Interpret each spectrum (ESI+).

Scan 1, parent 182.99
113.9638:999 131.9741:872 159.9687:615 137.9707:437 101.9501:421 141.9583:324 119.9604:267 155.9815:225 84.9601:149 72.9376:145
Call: Reads as inorganic or metal-containing ion. (p = 0.80). Elutes at 7.1 min.

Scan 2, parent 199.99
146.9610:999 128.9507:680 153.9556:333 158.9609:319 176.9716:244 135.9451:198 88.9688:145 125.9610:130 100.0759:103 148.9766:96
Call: Reads as inorganic or metal-containing ion. (p = 0.80). Elutes at 7.2 min.

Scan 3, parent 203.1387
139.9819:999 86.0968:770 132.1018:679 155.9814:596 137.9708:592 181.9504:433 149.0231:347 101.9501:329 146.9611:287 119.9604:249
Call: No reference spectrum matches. No confident formula. Low-mass fragments fit 132.1018 C6H14NO2+, 86.0968 C5H12N+. Commonly read as 86.0968 (leucine or isoleucine immonium), though other structures fit. Elutes at 7.2 min.

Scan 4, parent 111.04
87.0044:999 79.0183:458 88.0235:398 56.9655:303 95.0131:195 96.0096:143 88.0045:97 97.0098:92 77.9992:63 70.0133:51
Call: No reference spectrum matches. No confident formula. Elutes at 7.2 min.

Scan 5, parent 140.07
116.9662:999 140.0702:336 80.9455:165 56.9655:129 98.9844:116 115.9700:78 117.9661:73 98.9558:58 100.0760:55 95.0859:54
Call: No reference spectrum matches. No confident formula. Low-mass fragments fit 100.0760 C5H10NO+. Elutes at 7.3 min.

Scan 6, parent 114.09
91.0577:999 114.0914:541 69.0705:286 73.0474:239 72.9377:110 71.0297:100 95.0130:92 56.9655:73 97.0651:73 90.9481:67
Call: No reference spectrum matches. No confident formula. Low-mass fragments fit 97.0651 C6H9O+, 69.0705 C5H9+. Elutes at 7.3 min.

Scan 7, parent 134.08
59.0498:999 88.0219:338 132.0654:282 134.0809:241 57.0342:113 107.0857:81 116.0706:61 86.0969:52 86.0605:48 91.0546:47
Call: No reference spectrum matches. No confident formula. Low-mass fragments fit 132.0654 C5H10NO3+, 116.0706 C5H10NO2+, 86.0969 C5H12N+. Elutes at 7.3 min.

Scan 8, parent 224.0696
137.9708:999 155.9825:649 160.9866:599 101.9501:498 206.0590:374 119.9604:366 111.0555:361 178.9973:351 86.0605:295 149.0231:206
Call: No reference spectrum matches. No confident formula. Low-mass fragments fit 86.0605 C4H8NO+. Elutes at 7.3 min.

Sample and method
Sample origin: Nostoc punctiforme
Instrument: Q Exactive
Preparation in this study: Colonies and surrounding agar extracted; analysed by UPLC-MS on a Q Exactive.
Run details: medium: BG11 agar (with nitrogen); genotype: pks2 knockout; strain: ATCC 29133 (PCC 73102); extract: colony and surrounding agar
Project: Nostoc punctiforme ATCC 29133
Accession: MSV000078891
